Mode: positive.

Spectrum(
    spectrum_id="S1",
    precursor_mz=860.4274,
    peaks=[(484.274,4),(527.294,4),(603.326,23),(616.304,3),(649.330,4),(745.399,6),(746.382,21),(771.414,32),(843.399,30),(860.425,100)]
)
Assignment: C41H59N9NaO10+; most likely C41H59N9O10 as [M+Na]+. No structure assigned. Estimated probability 0.96. Elutes at 4.6 min.
Annotated peaks: 745.399: C37H54N8NaO7+; 843.399: C41H56N8NaO10+ loss of NH3; 860.425: C41H59N9NaO10+ precursor
Structure candidates for C41H59N9O10 [M+Na]+, most likely first: 0.22 CCC(C)C(NC(=O)C1CCCN1C(=O)CNC(=O)C1CCCN1C(=O)C(Cc1ccccc1)NC(=O)C1CCCN1)C(=O)N1CCCC1C(=O)NC(CC(N)=O)C(=O)O; 0.09 CC(C)CC(NC(=O)C1CCCN1C(=O)CNC(=O)C1CCCN1C(=O)C(Cc1ccccc1)NC(=O)C1CCCN1)C(=O)N1CCCC1C(=O)NC(CC(N)=O)C(=O)O (in silico); 0.69 none of these

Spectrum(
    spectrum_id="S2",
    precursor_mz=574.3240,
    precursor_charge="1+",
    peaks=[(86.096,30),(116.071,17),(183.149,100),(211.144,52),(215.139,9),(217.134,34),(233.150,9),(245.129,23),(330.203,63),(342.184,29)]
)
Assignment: By mass alone: 116.071 C5H10NO2+, 86.096 C5H12N+. Commonly read as 86.096 (leucine or isoleucine immonium), though other structures fit. No formula scored well. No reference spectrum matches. Elutes at 4.3 min.

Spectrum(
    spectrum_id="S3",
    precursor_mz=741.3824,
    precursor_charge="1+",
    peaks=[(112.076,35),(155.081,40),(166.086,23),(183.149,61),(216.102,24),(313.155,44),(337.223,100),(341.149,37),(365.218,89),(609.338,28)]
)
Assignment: Ion formula probably C37H53N6O10+. This ion alone may not settle the call. Estimated probability 0.52. Elutes at 4.6 min.
Annotated peaks: 112.076: C6H10NO+; 155.081: C7H11N2O2+; 166.086: C9H12NO2+; 183.149: C10H19N2O+; 216.102: C13H14NO2+; 313.155: C18H21N2O3+

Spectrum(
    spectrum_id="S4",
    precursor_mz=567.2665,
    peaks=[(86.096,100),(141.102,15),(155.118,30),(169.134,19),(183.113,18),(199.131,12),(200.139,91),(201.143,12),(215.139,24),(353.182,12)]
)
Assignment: By mass alone: 169.134 C9H17N2O+, 155.118 C8H15N2O+, 141.102 C7H13N2O+, 86.096 C5H12N+. Commonly read as 86.096 (leucine or isoleucine immonium), though other structures fit. No formula scored well. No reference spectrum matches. Elutes at 4.5 min.

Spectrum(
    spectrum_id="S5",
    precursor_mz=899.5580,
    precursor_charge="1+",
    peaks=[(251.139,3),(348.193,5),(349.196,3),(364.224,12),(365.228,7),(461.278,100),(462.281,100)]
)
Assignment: Ion formula probably C44H76N8NaO10+. This ion alone may not settle the call. Estimated probability 0.69. Elutes at 4.5 min.

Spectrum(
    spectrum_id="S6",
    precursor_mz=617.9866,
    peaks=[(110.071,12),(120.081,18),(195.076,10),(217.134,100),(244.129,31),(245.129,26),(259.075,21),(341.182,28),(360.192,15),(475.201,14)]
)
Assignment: By mass alone: 120.081 C8H10N+, 110.071 C5H8N3+. Commonly read as 120.081 (phenylalanine immonium), though other structures fit. No formula scored well. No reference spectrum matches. Elutes at 4.3 min.

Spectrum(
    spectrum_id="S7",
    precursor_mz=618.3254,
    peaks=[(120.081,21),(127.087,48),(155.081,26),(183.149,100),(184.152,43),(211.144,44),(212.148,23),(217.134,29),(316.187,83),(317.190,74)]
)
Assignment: Ion formula probably C29H44N7O8+. Estimated probability 0.84. Elutes at 4.4 min.
Annotated peaks: 120.081: C8H10N+; 127.087: C6H11N2O+; 155.081: C7H11N2O2+; 183.149: C10H19N2O+; 211.144: C11H19N2O2+; 217.134: C13H17N2O+; 317.190: C23H25O+

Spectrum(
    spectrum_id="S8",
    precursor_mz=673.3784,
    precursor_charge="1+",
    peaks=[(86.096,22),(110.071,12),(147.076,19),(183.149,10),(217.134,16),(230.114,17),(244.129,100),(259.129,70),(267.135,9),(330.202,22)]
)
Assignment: By mass alone: 147.076 C5H11N2O3+, 110.071 C5H8N3+, 86.096 C5H12N+. Commonly read as 86.096 (leucine or isoleucine immonium), though other structures fit. Candidate ion formulas, none certain: C30H53N6O11+ (score 0.11, explains 97%). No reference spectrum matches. Elutes at 4.6 min.

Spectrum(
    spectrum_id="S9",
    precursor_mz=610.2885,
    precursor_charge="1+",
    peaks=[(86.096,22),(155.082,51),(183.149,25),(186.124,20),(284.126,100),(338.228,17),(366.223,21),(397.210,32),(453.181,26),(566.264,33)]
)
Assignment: By mass alone: 155.082 C7H11N2O2+, 86.096 C5H12N+. Commonly read as 86.096 (leucine or isoleucine immonium), though other structures fit. No formula scored well. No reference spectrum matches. Elutes at 4.6 min.

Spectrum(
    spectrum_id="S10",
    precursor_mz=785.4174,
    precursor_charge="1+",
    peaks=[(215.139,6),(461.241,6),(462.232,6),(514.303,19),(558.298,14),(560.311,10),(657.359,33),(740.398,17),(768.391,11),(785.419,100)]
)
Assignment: Ion formula probably C36H58N8NaO10+. This ion alone may not settle the call. Estimated probability 0.75. Elutes at 4.9 min.
Annotated peaks: 215.139: C10H19N2O3+; 740.398: C35H55N7NaO9+ loss of CH3NO; 768.391: C36H55N7NaO10+ loss of NH3; 785.419: C36H58N8NaO10+ precursor

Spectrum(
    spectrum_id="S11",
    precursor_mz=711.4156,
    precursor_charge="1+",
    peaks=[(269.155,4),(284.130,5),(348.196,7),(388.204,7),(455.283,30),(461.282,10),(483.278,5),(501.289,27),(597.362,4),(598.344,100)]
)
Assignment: Ion formula probably C34H56N8NaO7+. This ion alone may not settle the call. Estimated probability 0.69. Elutes at 4.9 min.
Annotated peaks: 455.283: C20H40N4NaO6+; 598.344: C31H49N3NaO7+

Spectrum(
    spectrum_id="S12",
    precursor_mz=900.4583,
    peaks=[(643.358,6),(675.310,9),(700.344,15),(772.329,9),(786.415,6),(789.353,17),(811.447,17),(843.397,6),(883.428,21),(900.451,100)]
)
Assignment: Mass differences fit NH3 to 883.428. No formula scored well. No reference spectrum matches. Elutes at 4.9 min.

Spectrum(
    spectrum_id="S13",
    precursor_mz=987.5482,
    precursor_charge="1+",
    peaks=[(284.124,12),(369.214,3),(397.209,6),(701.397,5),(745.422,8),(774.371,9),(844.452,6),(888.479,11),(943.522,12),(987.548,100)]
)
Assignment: Tentatively CCC(C)C(N)C(=O)N1CCCC1C(=O)N1CCCC1C(=O)NC(CC(C)C)C(=O)NC(C(=O)NC(CCC(N)=O)C(=O)NC(C(=O)N1CCCC1C(=O)NC(C(=O)O)C(C)C)C(C)O)C(C)O or a related isomer (C45H76N10O13, [M+Na]+). This ion alone may not settle the call. Estimated probability 0.51. Elutes at 4.5 min.
Annotated peaks: 774.371: C38H54N4O13+•; 844.452: C38H63N9NaO11+; 987.548: C45H76N10NaO13+ precursor

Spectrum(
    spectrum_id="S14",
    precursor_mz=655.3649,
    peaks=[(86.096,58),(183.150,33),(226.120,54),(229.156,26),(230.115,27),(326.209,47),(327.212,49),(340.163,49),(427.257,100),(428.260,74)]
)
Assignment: By mass alone: 86.096 C5H12N+. Commonly read as 86.096 (leucine or isoleucine immonium), though other structures fit. No formula scored well. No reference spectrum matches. Elutes at 4.3 min.

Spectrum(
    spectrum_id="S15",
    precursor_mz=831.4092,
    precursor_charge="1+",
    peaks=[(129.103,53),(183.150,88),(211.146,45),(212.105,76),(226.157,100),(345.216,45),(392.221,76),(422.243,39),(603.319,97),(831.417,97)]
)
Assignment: By mass alone: 129.103 C6H13N2O+. No formula scored well. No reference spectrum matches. Elutes at 4.4 min.

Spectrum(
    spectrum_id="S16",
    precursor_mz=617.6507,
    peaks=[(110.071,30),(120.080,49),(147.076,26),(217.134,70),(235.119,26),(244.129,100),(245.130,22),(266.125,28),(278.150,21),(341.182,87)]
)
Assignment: By mass alone: 147.076 C5H11N2O3+, 120.080 C8H10N+, 110.071 C5H8N3+. Commonly read as 120.080 (phenylalanine immonium), 110.071 (histidine immonium), though other structures fit. No formula scored well. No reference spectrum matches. Elutes at 4.3 min.

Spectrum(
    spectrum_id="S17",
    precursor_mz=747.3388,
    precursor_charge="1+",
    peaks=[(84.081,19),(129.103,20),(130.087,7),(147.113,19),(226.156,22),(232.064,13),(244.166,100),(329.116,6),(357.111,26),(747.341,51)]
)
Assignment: By mass alone: 147.113 C6H15N2O2+, 130.087 C6H12NO2+, 129.103 C6H13N2O+, 84.081 C5H10N+. Commonly read as 84.081 (lysine or pipecolate immonium), though other structures fit. No formula scored well. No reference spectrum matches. Elutes at 4.9 min.

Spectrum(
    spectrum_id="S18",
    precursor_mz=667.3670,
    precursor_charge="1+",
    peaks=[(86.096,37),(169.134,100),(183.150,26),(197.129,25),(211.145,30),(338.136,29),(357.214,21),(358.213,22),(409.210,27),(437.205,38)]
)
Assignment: By mass alone: 169.134 C9H17N2O+, 86.096 C5H12N+. Commonly read as 86.096 (leucine or isoleucine immonium), though other structures fit. No formula scored well. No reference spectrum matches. Elutes at 4.8 min.

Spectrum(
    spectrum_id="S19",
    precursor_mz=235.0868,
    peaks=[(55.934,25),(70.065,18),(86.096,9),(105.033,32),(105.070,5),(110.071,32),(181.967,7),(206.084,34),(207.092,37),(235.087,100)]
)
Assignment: C15H11N2O+; most likely C15H10N2O as [M+H]+. No structure assigned. This scan alone may not settle the call. Estimated probability 0.92. Elutes at 5.0 min.
Annotated peaks: 105.033: C7H5O+; 206.084: C14H10N2+•; 207.092: C14H11N2+ loss of CO; 235.087: C15H11N2O+ precursor

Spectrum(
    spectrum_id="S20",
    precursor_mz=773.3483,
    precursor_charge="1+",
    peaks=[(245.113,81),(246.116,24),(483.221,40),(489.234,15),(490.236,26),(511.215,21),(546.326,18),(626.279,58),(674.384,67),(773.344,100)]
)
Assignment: Likely CC(C)C(NC(=O)C1CCCN1C(=O)C(N)Cc1ccc(O)cc1)C(=O)NC(CCC(=O)O)C(=O)N1CCCC1C(=O)NC(Cc1ccccc1)C(=O)O or a close isomer (C38H50N6O10, [M+Na]+). Class: Carboxylic acids and derivatives. This ion alone may not settle the call. Estimated probability 0.74. Elutes at 4.7 min.
Annotated peaks: 626.279: C29H41N5NaO9+; 773.344: C38H50N6NaO10+ precursor

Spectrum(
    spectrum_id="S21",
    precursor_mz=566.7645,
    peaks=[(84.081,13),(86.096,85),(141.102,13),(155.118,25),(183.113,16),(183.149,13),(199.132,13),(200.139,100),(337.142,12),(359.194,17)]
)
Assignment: By mass alone: 155.118 C8H15N2O+, 86.096 C5H12N+, 84.081 C5H10N+. Commonly read as 86.096 (leucine or isoleucine immonium), though other structures fit. No formula scored well. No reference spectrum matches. Elutes at 4.5 min.

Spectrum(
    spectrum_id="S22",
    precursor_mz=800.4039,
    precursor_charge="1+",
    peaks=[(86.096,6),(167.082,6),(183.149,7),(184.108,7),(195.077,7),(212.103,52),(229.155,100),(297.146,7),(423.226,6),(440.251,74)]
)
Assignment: By mass alone: 167.082 C8H11N2O2+, 86.096 C5H12N+. No formula scored well. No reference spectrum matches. Elutes at 4.3 min.

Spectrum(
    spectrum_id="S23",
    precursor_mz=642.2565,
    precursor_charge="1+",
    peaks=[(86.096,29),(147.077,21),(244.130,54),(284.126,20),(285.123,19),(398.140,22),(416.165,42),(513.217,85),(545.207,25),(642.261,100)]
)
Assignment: By mass alone: 147.077 C5H11N2O3+, 86.096 C5H12N+. Commonly read as 86.096 (leucine or isoleucine immonium), though other structures fit. Candidate ion formulas, none certain: C34H36N5O8+ (score 0.17, explains 100%). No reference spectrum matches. Elutes at 4.7 min.

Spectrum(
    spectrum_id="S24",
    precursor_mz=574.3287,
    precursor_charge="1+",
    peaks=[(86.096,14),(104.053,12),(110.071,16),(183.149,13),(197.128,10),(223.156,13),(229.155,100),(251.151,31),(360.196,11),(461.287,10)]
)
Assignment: By mass alone: 110.071 C5H8N3+, 86.096 C5H12N+. Commonly read as 110.071 (histidine immonium), though other structures fit. No formula scored well. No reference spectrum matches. Elutes at 4.9 min.

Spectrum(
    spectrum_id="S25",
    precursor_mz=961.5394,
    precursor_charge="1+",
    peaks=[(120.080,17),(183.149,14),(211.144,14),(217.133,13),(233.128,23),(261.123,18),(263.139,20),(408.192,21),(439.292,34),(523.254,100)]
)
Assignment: Ion formula probably C50H73N8O11+. Estimated probability 0.69. Elutes at 4.5 min.
Annotated peaks: 120.080: C8H10N+; 183.149: C10H19N2O+; 211.144: C11H19N2O2+; 217.133: C13H17N2O+; 233.128: C13H17N2O2+; 261.123: C14H17N2O3+; 263.139: C14H19N2O3+

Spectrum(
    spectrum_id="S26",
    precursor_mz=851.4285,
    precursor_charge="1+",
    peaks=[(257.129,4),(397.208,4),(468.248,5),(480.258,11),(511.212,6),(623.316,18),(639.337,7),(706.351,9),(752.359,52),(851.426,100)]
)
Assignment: C40H60N8NaO11+; most likely C40H60N8O11 as [M+Na]+. No structure assigned. This ion alone may not settle the call. Estimated probability 0.87. Elutes at 4.9 min.

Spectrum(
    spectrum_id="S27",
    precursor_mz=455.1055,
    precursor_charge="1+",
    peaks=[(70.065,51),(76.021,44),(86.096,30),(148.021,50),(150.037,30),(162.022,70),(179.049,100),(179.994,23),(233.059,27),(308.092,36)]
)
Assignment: By mass alone: 86.096 C5H12N+, 70.065 C4H8N+. Commonly read as 86.096 (leucine or isoleucine immonium), 70.065 (proline immonium), though other structures fit. Candidate ion formulas, none certain: C18H23N4O6S2+ (score 0.39, explains 100%). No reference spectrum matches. Elutes at 4.8 min.

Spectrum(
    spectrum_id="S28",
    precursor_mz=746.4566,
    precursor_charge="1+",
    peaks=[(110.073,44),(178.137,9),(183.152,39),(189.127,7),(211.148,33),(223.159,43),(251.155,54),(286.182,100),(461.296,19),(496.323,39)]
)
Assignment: Ion formula probably C36H60N9O8+. Estimated probability 0.58. Elutes at 4.6 min.
Annotated peaks: 189.127: C13H17O+; 211.148: C16H19+; 251.155: C17H19N2+

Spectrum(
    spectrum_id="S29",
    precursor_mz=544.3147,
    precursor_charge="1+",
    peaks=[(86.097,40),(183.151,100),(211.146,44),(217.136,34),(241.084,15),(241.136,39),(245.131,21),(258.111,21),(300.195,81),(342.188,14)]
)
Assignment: C28H42N5O6+; most likely C28H41N5O6 as [M+H]+. No structure assigned. Elutes at 4.5 min.

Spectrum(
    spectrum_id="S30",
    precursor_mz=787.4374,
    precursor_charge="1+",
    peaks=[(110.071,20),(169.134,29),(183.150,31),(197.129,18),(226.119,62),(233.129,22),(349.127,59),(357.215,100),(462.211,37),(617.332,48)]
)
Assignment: By mass alone: 169.134 C9H17N2O+, 110.071 C5H8N3+. Commonly read as 110.071 (histidine immonium), though other structures fit. No formula scored well. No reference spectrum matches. Elutes at 4.6 min.

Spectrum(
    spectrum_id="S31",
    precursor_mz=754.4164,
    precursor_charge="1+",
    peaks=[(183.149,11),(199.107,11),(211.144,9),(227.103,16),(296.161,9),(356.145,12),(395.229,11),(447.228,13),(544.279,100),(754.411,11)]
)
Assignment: C35H60N7O9S+; most likely C35H59N7O9S as [M+H]+. No structure assigned. Estimated probability 0.78. Elutes at 4.3 min.
Annotated peaks: 183.149: C10H19N2O+; 199.107: C9H15N2O3+; 211.144: C11H19N2O2+; 227.103: C10H15N2O4+; 447.228: C19H35N4O6S+; 754.411: C35H60N7O9S+ precursor
Structure candidates for C35H59N7O9S [M+H]+, most likely first: 0.11 CCC(C)C(NC(=O)C1CCCN1)C(=O)N1CCCC1C(=O)N1CCCC1C(=O)NC(C(=O)NC(C(=O)NC(CCSC)C(=O)O)C(C)C)C(C)O (in silico); 0.89 none of these

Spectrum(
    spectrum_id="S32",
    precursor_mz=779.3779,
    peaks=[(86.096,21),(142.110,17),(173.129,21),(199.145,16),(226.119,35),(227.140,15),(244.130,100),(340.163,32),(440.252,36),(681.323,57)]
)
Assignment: By mass alone: 86.096 C5H12N+. Commonly read as 86.096 (leucine or isoleucine immonium), though other structures fit. No formula scored well. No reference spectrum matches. Elutes at 4.8 min.

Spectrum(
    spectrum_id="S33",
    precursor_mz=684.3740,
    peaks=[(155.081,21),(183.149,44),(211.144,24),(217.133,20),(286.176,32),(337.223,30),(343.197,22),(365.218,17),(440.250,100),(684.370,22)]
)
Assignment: No formula scored well. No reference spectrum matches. Elutes at 4.4 min.

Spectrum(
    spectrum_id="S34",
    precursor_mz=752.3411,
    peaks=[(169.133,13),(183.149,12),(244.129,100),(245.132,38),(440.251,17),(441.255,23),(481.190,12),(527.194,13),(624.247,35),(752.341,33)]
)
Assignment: Ion formula probably C40H46N7O8+. This ion alone may not settle the call. Estimated probability 0.61. Elutes at 4.4 min.
Annotated peaks: 169.133: C9H17N2O+; 183.149: C10H19N2O+; 244.129: C10H18N3O4+; 441.255: C29H33N2O2+; 481.190: C33H25N2O2+; 752.341: C40H46N7O8+ precursor

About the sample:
Species: Escherichia coli
MS platform: Orbitrap ID-X
Run details: medium: LB; method: Orbitrap ID-X LC-MS/MS; extract: methanol pellet extraction
Dataset: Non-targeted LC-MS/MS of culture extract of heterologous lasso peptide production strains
